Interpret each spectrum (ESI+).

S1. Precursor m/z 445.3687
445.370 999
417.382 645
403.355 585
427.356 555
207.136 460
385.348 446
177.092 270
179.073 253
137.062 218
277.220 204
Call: Best ion formula, uncertain: C29H49O3+. A better scan would help confirm this. Eluted at 504 s.

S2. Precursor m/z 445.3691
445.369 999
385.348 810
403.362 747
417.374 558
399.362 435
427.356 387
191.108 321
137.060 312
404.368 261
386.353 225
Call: Best ion formula, uncertain: C29H49O3+. A better scan would help confirm this. Eluted at 504 s.

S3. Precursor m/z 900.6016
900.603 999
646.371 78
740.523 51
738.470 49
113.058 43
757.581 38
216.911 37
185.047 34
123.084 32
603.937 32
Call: The ion is C46H87NNaO14+. Another ion of the same compound would help confirm this. Eluted at 480 s.

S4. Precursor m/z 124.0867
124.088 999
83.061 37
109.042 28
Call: The ion is C6H10N3+. A better scan would help confirm this. Eluted at 510 s.

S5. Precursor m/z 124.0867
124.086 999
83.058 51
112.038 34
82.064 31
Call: Best ion formula, uncertain: C6H10N3+. Eluted at 523 s.

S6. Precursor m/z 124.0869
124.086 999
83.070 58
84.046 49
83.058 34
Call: The ion is C6H10N3+. Eluted at 505 s.

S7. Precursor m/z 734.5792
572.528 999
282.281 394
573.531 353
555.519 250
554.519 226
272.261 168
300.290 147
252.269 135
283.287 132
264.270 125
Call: The ion is C40H80NO10+. Eluted at 480 s.

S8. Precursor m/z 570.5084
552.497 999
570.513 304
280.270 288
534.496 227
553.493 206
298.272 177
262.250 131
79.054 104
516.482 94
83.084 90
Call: Best ion formula, uncertain: C34H68NO5+. Eluted at 506 s.
Fragment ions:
- m/z 79.054 C6H7+
- m/z 552.497 C34H66NO4+ (H2O lost)
- m/z 570.513 C34H68NO5+ precursor

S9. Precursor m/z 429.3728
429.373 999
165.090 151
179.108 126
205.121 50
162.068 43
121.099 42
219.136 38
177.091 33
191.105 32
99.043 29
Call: Best ion formula, uncertain: C29H49O2+. Eluted at 516 s.

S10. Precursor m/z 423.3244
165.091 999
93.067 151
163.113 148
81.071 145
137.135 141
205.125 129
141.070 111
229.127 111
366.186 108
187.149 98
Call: The ion is C29H43O2+. A better scan would help confirm this. Eluted at 491 s.
Fragment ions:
- m/z 81.071 C6H9+
- m/z 141.070 C11H9+
- m/z 163.113 C11H15O+
- m/z 165.091 C10H13O2+
- m/z 187.149 C14H19+
Possible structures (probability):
- Vatiquinone, CC(C)=CCCC(C)=CCCC(C)=CCCC(C)(O)CCC1=C(C)C(=O)C(C)=C(C)C1=O as [M+H-H2O]+: 0.30
- CC(C)=CCCC(C)=CC=CC(C)=CCCC1(C)CCc2c(C)c(O)c(C)c(C)c2O1 as [M+H]+: 0.12
- something else: 0.58

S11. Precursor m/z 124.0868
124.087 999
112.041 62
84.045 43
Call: Best ion formula, uncertain: C6H10N3+. A better scan would help confirm this. Eluted at 518 s.

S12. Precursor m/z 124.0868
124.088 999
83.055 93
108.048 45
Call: The ion is C6H10N3+. A better scan would help confirm this. Eluted at 514 s.

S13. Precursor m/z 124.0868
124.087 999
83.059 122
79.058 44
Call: The ion is C6H10N3+. A better scan would help confirm this. Eluted at 508 s.

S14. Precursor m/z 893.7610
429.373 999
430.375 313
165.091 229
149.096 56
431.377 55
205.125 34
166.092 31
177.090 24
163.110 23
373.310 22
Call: Best ion formula, uncertain: C58H101O6+. A better scan would help confirm this. Eluted at 519 s.
Fragment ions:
- m/z 149.096 C10H13O+
- m/z 165.091 C10H13O2+
- m/z 429.373 C29H49O2+

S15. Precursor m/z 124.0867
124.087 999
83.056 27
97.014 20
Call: The ion is C6H10N3+. A better scan would help confirm this. Eluted at 514 s.

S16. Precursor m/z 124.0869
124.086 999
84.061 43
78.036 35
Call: The ion is C6H10N3+. A better scan would help confirm this. Eluted at 498 s.

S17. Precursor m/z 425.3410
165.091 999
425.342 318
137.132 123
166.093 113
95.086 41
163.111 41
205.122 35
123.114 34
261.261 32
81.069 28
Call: C29H45O2+; most likely C29H44O2 as [M+H]+. No structure assigned. Likely class: Prenol lipids. Eluted at 521 s.
Fragment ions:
- m/z 95.086 C7H11+
- m/z 137.132 C10H17+
- m/z 163.111 C11H15O+
- m/z 165.091 C10H13O2+
- m/z 425.342 C29H45O2+ precursor
Possible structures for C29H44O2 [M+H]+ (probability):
- alpha-Tocotrienol, CC(C)=CCCC(C)=CCCC(C)=CCCC1(C)CCc2c(C)c(O)c(C)c(C)c2O1: 0.48
- C=C(CCC=C(C)CCC=C(C)CCC=C(C)C)CCc1c(C)c(O)c(C)c(C)c1O: 0.10
- C=CC(=C(C)CCC=C(C)CCCC(C)C)C1(C)CCc2c(C)c(O)c(C)c(C)c2O1: 0.04
- something else: 0.38

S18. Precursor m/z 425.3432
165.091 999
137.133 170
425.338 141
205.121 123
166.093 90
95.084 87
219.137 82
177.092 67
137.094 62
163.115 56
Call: Best ion formula, uncertain: C29H45O2+. A better scan would help confirm this. Eluted at 519 s.
Fragment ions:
- m/z 137.133 C10H17+
- m/z 165.091 C10H13O2+
- m/z 177.092 C11H13O2+
- m/z 219.137 C14H19O2+
- m/z 425.338 C29H45O2+ precursor
Possible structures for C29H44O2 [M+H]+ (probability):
- alpha-Tocotrienol, CC(C)=CCCC(C)=CCCC(C)=CCCC1(C)CCc2c(C)c(O)c(C)c(C)c2O1: 0.30
- C=C(C)CCCC(C)=CCCC(C)=CCCC1(C)CCc2c(C)c(O)c(C)c(C)c2O1: 0.06
- CCc1c(O)cc(C)c2c1CCC(C)(CCC=C(C)CCC=C(C)CCC=C(C)C)O2: 0.03
- something else: 0.61

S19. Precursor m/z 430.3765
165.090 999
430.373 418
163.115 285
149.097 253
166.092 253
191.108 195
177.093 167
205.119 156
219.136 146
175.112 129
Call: Best ion formula, uncertain: C29H49O2+. The selected precursor is its M+1 isotope peak. Eluted at 524 s.

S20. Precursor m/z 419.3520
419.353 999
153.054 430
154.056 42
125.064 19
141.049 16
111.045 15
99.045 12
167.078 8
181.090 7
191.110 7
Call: Best ion formula, uncertain: C27H47O3+. A better scan would help confirm this. Eluted at 513 s.
Fragment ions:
- m/z 153.054 C8H9O3+
- m/z 419.353 C27H47O3+ precursor

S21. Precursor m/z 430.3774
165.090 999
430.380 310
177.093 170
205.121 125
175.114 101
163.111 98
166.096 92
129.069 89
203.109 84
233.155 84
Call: Best ion formula, uncertain: C29H49O2+. The selected precursor is its M+1 isotope peak. Eluted at 523 s.

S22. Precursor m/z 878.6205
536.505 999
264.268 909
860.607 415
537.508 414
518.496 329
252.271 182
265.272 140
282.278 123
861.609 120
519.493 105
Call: Tentatively the lipid Hex2Cer 34:1;O3 (C46H87NO14, [M+H]+). A better scan would help confirm this. Eluted at 481 s.
Fragment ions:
- m/z 264.268 C18H34N+
- m/z 282.278 C18H36NO+
- m/z 536.505 C34H66NO3+
- m/z 860.607 C46H86NO13+ (H2O lost)

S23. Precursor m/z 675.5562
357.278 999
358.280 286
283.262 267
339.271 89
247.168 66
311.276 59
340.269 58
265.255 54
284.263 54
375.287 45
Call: Best ion formula, uncertain: C42H75O6+. A better scan would help confirm this. Eluted at 508 s.
Fragment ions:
- m/z 247.168 C16H23O2+
- m/z 357.278 C24H37O2+

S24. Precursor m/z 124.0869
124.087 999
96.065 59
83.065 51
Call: Best ion formula, uncertain: C6H10N3+. A better scan would help confirm this. Eluted at 516 s.

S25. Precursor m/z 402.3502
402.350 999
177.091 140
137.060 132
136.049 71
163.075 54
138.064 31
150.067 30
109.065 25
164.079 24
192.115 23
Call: Low-mass fragments fit 137.060 C8H9O2+, 109.065 C7H9O+. Eluted at 524 s.

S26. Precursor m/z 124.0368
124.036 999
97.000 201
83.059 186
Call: Best ion formula, uncertain: C4H7NNaO2+. A better scan would help confirm this. Eluted at 486 s.

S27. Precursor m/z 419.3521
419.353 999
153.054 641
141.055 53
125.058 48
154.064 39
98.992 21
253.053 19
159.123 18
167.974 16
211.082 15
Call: Best ion formula, uncertain: C27H47O3+. A better scan would help confirm this. Eluted at 512 s.
Fragment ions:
- m/z 141.055 C7H9O3+
- m/z 153.054 C8H9O3+
- m/z 419.353 C27H47O3+ precursor

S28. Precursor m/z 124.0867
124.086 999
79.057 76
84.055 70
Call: The ion is C6H10N3+. A better scan would help confirm this. Eluted at 520 s.

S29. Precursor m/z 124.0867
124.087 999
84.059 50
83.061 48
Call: The ion is C6H10N3+. A better scan would help confirm this. Eluted at 524 s.

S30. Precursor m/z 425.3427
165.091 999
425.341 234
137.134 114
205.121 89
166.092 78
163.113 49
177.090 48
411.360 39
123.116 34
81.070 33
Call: C29H45O2+; most likely C29H44O2 as [M+H]+. No structure assigned. A better scan would help confirm this. Eluted at 520 s.
Fragment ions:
- m/z 163.113 C11H15O+
- m/z 165.091 C10H13O2+
- m/z 425.341 C29H45O2+ precursor
Possible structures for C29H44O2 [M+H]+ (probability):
- alpha-Tocotrienol, CC(C)=CCCC(C)=CCCC(C)=CCCC1(C)CCc2c(C)c(O)c(C)c(C)c2O1: 0.34
- C=C(C)CCCC(C)=CCCC(C)=CCCC1(C)CCc2c(C)c(O)c(C)c(C)c2O1: 0.06
- CCc1c(O)cc(C)c2c1CCC(C)(CCC=C(C)CCC=C(C)CCC=C(C)C)O2: 0.03
- something else: 0.57

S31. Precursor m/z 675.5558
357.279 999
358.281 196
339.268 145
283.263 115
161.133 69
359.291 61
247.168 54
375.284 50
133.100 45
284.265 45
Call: Best ion formula, uncertain: C42H75O6+. A better scan would help confirm this. Eluted at 507 s.
Fragment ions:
- m/z 161.133 C12H17+
- m/z 283.263 C18H35O2+
- m/z 339.268 C24H35O+
- m/z 357.279 C24H37O2+

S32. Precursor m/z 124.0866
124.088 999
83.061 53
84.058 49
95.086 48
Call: Best ion formula, uncertain: C6H10N3+. Eluted at 511 s.

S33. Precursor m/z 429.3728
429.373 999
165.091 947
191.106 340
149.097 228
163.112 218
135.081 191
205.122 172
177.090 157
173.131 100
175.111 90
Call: The ion is C29H49O2+. A better scan would help confirm this. Eluted at 519 s.
Fragment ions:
- m/z 135.081 C9H11O+
- m/z 149.097 C10H13O+
- m/z 163.112 C11H15O+
- m/z 165.091 C10H13O2+
- m/z 177.090 C11H13O2+
- m/z 191.106 C12H15O2+
- m/z 205.122 C13H17O2+
- m/z 429.373 C29H49O2+ precursor

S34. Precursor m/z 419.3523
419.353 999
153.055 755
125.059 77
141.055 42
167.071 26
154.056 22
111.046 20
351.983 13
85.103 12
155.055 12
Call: C27H47O3+; most likely C27H46O3 as [M+H]+. No structure assigned. Eluted at 512 s.
Fragment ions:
- m/z 125.059 C7H9O2+
- m/z 141.055 C7H9O3+
- m/z 153.055 C8H9O3+
- m/z 419.353 C27H47O3+ precursor
Possible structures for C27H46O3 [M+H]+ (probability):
- CCCCCCCCCCCCCCCCCCCCC1=CC(=O)C=C(OC)C1=O (in silico): 0.08
- COc1c(O)cc(O)cc1CCC(C)CCCC(C)CCCC(C)CCC=C(C)C: 0.04
- something else: 0.88

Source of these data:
Sample origin: Homo sapiens
MS platform: maXis
Extract: methanol-water (1:1)
Clinical group: healthy
Material: feces
Method: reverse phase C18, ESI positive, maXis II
Dataset: twin study
